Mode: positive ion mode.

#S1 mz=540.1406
strong (>30%): 70.0659 [C4H8N+] 116.0710 [C5H10NO2+]
medium (5-30%): 114.0667
Annotation: Ion formula probably C26H29ClF2NO5S+. tR 0.7 min.

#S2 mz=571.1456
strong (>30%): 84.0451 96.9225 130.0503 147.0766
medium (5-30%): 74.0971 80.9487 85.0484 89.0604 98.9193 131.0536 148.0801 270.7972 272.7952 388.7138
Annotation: By mass alone: 147.0766 C5H11N2O3+, 130.0503 C5H8NO3+, 89.0604 C4H9O2+, 84.0451 C4H6NO+, 74.0971 C4H12N+. Commonly read as 84.0451 (glutamate or glutamine fragment), though other structures fit. No formula scored well. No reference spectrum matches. tR 0.7 min.

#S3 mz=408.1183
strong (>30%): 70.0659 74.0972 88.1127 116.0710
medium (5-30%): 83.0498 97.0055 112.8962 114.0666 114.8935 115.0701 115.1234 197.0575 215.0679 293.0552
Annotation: By mass alone: 116.0710 C5H10NO2+, 115.1234 C6H15N2+, 88.1127 C5H14N+, 74.0972 C4H12N+, 70.0659 C4H8N+. Commonly read as 70.0659 (proline immonium), though other structures fit. Candidate ion formulas, none certain: C21H18N3O6+ (score 0.18, explains 81%); C14H23N3O9P+ (score 0.09, explains 86%). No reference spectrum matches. tR 0.7 min.

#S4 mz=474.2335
strong (>30%): 123.1172 [C9H15+] 216.1232 [C10H18NO4+] 260.1129 [C11H18NO6+] 474.2347 [C22H36NO10+ (precursor)]
medium (5-30%): 59.0613 74.0971 [C4H12N+] 81.0706 [C6H9+] 84.0815 [C5H10N+] 89.0604 [C4H9O2+] 99.0447 [C5H7O2+] 102.0920 [C5H12NO+] 115.0395 [C5H7O3+] 159.0653 [C7H11O4+] 203.0552 [C8H11O6+]
Annotation: Ion formula probably C22H36NO10+. tR 0.7 min.

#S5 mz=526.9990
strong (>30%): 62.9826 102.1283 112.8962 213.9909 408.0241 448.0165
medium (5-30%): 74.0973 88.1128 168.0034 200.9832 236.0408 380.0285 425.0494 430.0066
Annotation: By mass alone: 102.1283 C6H16N+, 88.1128 C5H14N+, 74.0973 C4H12N+. No formula scored well. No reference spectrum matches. tR 0.7 min.

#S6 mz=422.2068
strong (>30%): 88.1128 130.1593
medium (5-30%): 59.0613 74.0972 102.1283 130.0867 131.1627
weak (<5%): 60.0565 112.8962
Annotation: By mass alone: 130.1593 C8H20N+, 102.1283 C6H16N+, 88.1128 C5H14N+, 74.0972 C4H12N+, 59.0613 C2H7N2+. Candidate ion formulas, none certain: C24H28N3O4+ (score 0.40, explains 84%). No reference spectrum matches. tR 0.7 min.

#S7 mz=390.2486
strong (>30%): 59.0612 102.0919 [C5H12NO+] 130.1593 [C8H20N+] 149.0235 [C8H5O3+] 390.2513 [C19H36NO7+ (precursor)]
medium (5-30%): 57.0708 [C4H9+] 71.0863 [C5H11+] 74.0972 [C4H12N+] 88.1127 [C5H14N+] 123.1172 [C9H15+] 167.0340 [C8H7O4+] 186.0764 [C8H12NO4+] 258.1339 [C12H20NO5+] 290.1600 [C13H24NO6+]
Annotation: Ion formula probably C19H36NO7+. This spectrum alone may not be enough to confirm it. tR 0.7 min.

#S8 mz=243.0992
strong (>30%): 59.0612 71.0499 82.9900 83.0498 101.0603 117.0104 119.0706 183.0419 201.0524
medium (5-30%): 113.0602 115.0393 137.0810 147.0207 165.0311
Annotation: Mass differences fit C3H6 to 201.0524. Candidate ion formulas, none certain: C8H20O6P+ (score 0.85, explains 89%). The first would be C8H19O6P as [M+H]+. Under C8H20O6P+: peaks explained: 201.0524 C5H14O6P+, 183.0419 C5H12O5P+, 165.0311 C5H10O4P+, 147.0207 C5H8O3P+, 119.0706 C5H11O3+, 115.0393 C5H7O3+, 113.0602 C6H9O2+, 101.0603 C5H9O2+, 83.0498 C5H7O+, 82.9900 H4O3P+, 71.0499 C4H7O+. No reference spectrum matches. tR 0.8 min.

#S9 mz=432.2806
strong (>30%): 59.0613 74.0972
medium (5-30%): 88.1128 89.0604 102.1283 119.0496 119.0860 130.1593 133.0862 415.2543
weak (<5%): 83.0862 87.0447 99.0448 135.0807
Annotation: Ion formula probably C18H42NO10+. This spectrum alone may not be enough to confirm it. Much of the strong signal is not assigned to this ion. tR 0.8 min.

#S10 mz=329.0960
strong (>30%): 329.0956 [C11H18N2NaO8+ (precursor)]
medium (5-30%): 59.0612 [C2H7N2+] 74.0972 [C4H12N+] 85.0291 [C4H5O2+] 99.0447 [C5H7O2+]
weak (<5%): 88.1128 [C5H14N+] 119.0497 [C8H7O+] 142.0358 [C2H8NO6+] 182.0429 [C6H9NNaO4+] 195.1388 196.0585 [C7H11NNaO4+] 269.0614 271.0904 [C9H16N2NaO6+ (loss of C2H2O2)] 285.0941
Annotation: Ion formula probably C11H18N2NaO8+. This ion alone may not settle the call. tR 0.8 min.

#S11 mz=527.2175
strong (>30%): 83.0499 [C5H7O+] 127.0159 [C2H8O4P+] 189.0314 [C7H10O4P+] 227.0681 [C7H16O6P+] 401.2093 [C20H34O6P+] 527.2179 [C22H41O10P2+ (precursor)]
medium (5-30%): 57.0708 [C4H9+] 71.0499 [C4H7O+] 101.0604 [C5H9O2+] 179.0470 [C6H12O4P+] 197.0576 [C6H14O5P+] 241.0627 [C11H14O4P+] 245.0939 [C11H18O4P+] 402.2124
Annotation: Ion C22H41O10P2+, likely [M+H]+ of C22H40O10P2; structure open. tR 0.9 min.
Possible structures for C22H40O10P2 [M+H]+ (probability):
- COP(=O)(OC)OCC(CO)(CO)COP(=O)(OC)Oc1ccc(C(C)(C)C)cc1C(C)(C)C (in silico) (14%)
- none of these (86%)

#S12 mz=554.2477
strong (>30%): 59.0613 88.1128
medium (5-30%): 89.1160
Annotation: By mass alone: 88.1128 C5H14N+, 59.0613 C2H7N2+. No formula scored well. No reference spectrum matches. tR 1.0 min.

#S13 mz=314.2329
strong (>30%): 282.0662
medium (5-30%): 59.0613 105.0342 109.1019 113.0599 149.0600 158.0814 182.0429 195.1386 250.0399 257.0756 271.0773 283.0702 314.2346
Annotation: Ion formula probably C17H32NO4+. A better scan would help confirm this. Much of the strong signal is not assigned to this ion. tR 1.0 min.

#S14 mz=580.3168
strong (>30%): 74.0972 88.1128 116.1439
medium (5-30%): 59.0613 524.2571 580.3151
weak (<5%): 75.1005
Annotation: By mass alone: 116.1439 C7H18N+, 88.1128 C5H14N+, 74.0972 C4H12N+, 59.0613 C2H7N2+. No formula scored well. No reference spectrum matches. tR 1.0 min.

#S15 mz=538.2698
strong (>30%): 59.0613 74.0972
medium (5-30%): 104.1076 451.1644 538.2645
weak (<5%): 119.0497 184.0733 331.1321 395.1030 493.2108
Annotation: By mass alone: 104.1076 C5H14NO+, 74.0972 C4H12N+, 59.0613 C2H7N2+. No formula scored well. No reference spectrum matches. tR 1.0 min.

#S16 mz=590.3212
strong (>30%): 59.0613 86.0972 [C5H12N+] 104.1076 [C5H14NO+] 146.9821 [C2H5NaO4P+] 184.0737 531.2490 [C27H41NaO7P+ (loss of C3H9N)] 590.3240 [C30H50NNaO7P+ (precursor)]
medium (5-30%): 67.0551 [C5H7+] 88.1128 [C5H14N+] 91.0549 [C7H7+] 93.0705 [C7H9+] 113.0967 [C7H13O+] 407.2571 532.2535
Annotation: A weak lead: LPC 22:6, C30H50NO7P, [M+Na]+. tR 1.1 min.

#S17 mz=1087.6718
strong (>30%): 184.0736 [C5H15NO4P+]
medium (5-30%): 86.0971 [C5H12N+] 104.1076 [C5H14NO+] 125.0002 [C2H6O4P+] 544.3409 1087.6731 [C56H101N2O14P2+ (precursor)]
weak (<5%): 520.3414
Annotation: Ion formula probably C56H101N2O14P2+. tR 1.2 min.

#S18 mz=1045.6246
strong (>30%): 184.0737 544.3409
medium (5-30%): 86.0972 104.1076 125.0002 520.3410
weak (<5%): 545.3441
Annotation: By mass alone: 104.1076 C5H14NO+, 86.0972 C5H12N+. No formula scored well. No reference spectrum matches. tR 1.2 min.

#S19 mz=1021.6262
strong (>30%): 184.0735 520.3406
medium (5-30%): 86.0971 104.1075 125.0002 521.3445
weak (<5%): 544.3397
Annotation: By mass alone: 104.1075 C5H14NO+, 86.0971 C5H12N+. Commonly read as 104.1075 (choline), though other structures fit. No formula scored well. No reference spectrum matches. tR 1.2 min.

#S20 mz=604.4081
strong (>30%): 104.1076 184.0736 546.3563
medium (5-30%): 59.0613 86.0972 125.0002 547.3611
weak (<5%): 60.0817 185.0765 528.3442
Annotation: By mass alone: 104.1076 C5H14NO+, 86.0972 C5H12N+, 59.0613 C2H7N2+. Commonly read as 104.1076 (choline), though other structures fit. No formula scored well. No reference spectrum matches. tR 1.4 min.

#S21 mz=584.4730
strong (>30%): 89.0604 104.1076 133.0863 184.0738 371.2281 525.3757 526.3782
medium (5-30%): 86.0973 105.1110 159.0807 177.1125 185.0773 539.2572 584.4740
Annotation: By mass alone: 104.1076 C5H14NO+, 89.0604 C4H9O2+, 86.0973 C5H12N+. Commonly read as 104.1076 (choline), 89.0604 (polyethylene glycol unit), though other structures fit. No formula scored well. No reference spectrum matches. tR 2.1 min.

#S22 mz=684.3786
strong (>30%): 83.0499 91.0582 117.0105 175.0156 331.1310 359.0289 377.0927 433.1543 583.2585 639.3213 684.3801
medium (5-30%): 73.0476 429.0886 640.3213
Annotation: Mass differences fit C2H7N to 639.3213. By mass alone: 83.0499 C5H7O+. No formula scored well. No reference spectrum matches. tR 2.2 min.

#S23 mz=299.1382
strong (>30%): 299.1394 [C17H19N2O3+ (precursor)]
medium (5-30%): 212.1307 [C14H16N2+•] 225.1024 [C14H13N2O+ (loss of C3H6O2)] 239.1176 [C15H15N2O+ (loss of C2H4O2)] 240.1262 [C15H16N2O+•] 271.1442 [C16H19N2O2+ (loss of CO)]
weak (<5%): 81.0705 [C6H9+] 106.0655 [C7H8N+] 197.1078 [C13H13N2+] 211.1233 [C14H15N2+ (loss of C3H4O3)] 226.1092 254.1188 [C16H16NO2+ (loss of CH3NO)] 257.1281 [C15H17N2O2+ (loss of C2H2O)] 284.1154 [C16H16N2O3+•]
Annotation: Ion C17H19N2O3+, likely [M+H]+ of C17H18N2O3; structure open. tR 2.2 min.

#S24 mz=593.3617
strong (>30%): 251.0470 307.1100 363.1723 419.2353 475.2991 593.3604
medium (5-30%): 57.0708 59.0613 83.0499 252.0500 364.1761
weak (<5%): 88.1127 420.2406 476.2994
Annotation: By mass alone: 83.0499 C5H7O+, 59.0613 C2H7N2+, 57.0708 C4H9+. No formula scored well. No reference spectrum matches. tR 2.4 min.

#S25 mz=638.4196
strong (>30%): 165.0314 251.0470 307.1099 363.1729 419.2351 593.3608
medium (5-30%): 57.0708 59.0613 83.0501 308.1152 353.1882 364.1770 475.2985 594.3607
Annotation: Candidate ion formulas, none certain: C35H61NO7P+ (score 0.57, explains 96%). The first would be C35H60NO7P as [M+H]+. Under C35H61NO7P+: fragments: 594.3607 C32H53NO7P+, 593.3608 C33H54O7P+, 475.2985 C28H44O4P+, 419.2351 C24H36O4P+, 363.1729 C20H28O4P+, 353.1882 C19H30O4P+, 307.1099 C16H20O4P+, 251.0470 C12H12O4P+, 165.0314 C5H10O4P+, 83.0501 C5H7O+, 57.0708 C4H9+. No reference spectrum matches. tR 2.4 min.

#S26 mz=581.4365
strong (>30%): 59.0613 205.1595 [C14H21O+] 489.3744 [C34H49O2+ (loss of C7H8)] 581.4365 [C41H57O2+ (precursor)]
medium (5-30%): 74.0974 85.0657 [C5H9O+] 88.1129 119.0866 [C9H11+] 121.1020 [C9H13+] 133.1022 [C10H13+] 145.1018 [C11H13+] 157.1024 [C12H13+] 159.1178 [C12H15+] 191.1434 [C13H19O+]
Annotation: Ion formula probably C41H57O2+. A better scan would help confirm this. tR 2.7 min.

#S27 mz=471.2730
strong (>30%): 59.0613 105.0342 [C7H5O+] 471.2731 [C26H40NaO6+ (precursor)]
medium (5-30%): 57.0708 [C4H9+] 71.0863 [C5H11+] 88.1129 127.1122 [C8H15O+] 305.1761 [C18H25O4+] 327.2523
weak (<5%): 74.0972 109.1021 [C8H13+] 129.0555 [C6H9O3+] 219.8470 403.4201
Annotation: Ion C26H40NaO6+, likely [M+Na]+ of C26H40O6; structure open. Likely class: Benzene and substituted derivatives. tR 3.0 min.
Possible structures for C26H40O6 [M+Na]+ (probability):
- 2,3-di(octanoyloxy)propyl benzoate, CCCCCCCC(=O)OCC(COC(=O)c1ccccc1)OC(=O)CCCCCCC (44%)
- CCCCCCCC(=O)OCC(COC(=O)CCCCCCC)OC(=O)c1ccccc1 (in silico) (5%)
- 2,3-bis(2-ethylhexanoyloxy)propyl benzoate, CCCCC(CC)C(=O)OCC(COC(=O)c1ccccc1)OC(=O)C(CC)CCCC (3%)
- none of these (48%)

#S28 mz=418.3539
strong (>30%): 229.1801 [C13H25O3+]
medium (5-30%): 57.0708 [C4H9+] 71.0864 [C5H11+] 81.0707 [C6H9+] 85.1019 [C6H13+] 95.0862 [C7H11+] 155.1432 [C10H19O+] 173.1537 [C10H21O2+] 230.1833 383.3161 [C23H43O4+ (loss of H2O + NH3)] 384.3196
weak (<5%): 57.0344 [C3H5O+] 67.0552 [C5H7+] 137.1329 [C10H17+]
Annotation: Ion formula probably C23H48NO5+. tR 3.3 min.

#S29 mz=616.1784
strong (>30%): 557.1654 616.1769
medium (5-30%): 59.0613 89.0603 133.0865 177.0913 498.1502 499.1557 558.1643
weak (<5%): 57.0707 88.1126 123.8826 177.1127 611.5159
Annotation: By mass alone: 89.0603 C4H9O2+, 88.1126 C5H14N+, 59.0613 C2H7N2+, 57.0707 C4H9+. Commonly read as 89.0603 (polyethylene glycol unit), though other structures fit. No formula scored well. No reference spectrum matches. tR 3.4 min.

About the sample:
Organism or sample type: Homo sapiens
Sample: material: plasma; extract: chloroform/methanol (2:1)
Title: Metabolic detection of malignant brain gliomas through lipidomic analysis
Keywords: Malignant brain gliomas, Lipidomics
